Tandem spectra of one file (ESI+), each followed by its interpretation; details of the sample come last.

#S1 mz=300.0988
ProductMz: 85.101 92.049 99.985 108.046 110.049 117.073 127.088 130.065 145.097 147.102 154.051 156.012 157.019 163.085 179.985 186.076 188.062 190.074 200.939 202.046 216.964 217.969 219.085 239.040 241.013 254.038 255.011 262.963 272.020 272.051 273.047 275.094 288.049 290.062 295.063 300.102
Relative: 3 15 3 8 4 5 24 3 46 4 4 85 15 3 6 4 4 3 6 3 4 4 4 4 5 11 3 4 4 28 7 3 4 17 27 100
ion: [C6H13+] [C6H6N+] [C3H2NOS+] - - [C6H13S+] - [C9H8N+] [C6H13N2O2+] - [C7H8NO3+] [C6H6NO2S+] - - - [C8H12NO4+] - - - - - - - - - - - - - - - - - - - [precursor]
Call: Ion C12H18N3O4S+, likely [M+H]+ of C12H17N3O4S; structure open. A better scan would help confirm this. (p = 0.75). Retention time: 0.8 min.

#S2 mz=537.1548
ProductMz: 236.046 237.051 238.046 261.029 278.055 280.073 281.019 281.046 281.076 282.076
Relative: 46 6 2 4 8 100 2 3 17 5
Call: Formula candidates: C24H29N2O10S+ 0.08. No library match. Retention time: 0.6 min.

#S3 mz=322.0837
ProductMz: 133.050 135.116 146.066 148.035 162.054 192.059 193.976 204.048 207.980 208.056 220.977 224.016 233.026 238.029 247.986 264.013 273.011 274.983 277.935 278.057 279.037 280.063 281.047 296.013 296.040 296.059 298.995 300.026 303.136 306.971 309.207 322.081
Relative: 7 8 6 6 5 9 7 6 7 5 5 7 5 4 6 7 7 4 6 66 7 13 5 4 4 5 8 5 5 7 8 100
ion: [C5H9O4+] - - [C3H6N3O4+] [C7H9NNaO2+] [C9H10N3S+] - [C11H10NOS+] - - - - - - - - - - - - - - - - - - - - - - - [precursor]
Call: Ion C12H17N3NaO4S+, likely [M+Na]+ of C12H17N3O4S; structure open. Another ion of the same compound would help confirm this. (p = 0.77). Retention time: 1.5 min.

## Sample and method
Organism or sample type: Homo sapiens
Instrument: impact
Study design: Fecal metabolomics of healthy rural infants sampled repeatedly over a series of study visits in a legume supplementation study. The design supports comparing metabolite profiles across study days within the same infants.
Material: feces
Clinical group: healthy
Method: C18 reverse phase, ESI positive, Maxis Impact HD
Time: day 24
Extract: ethanol-water (9:1)
Data set: Malawi Legume Study
MassIVE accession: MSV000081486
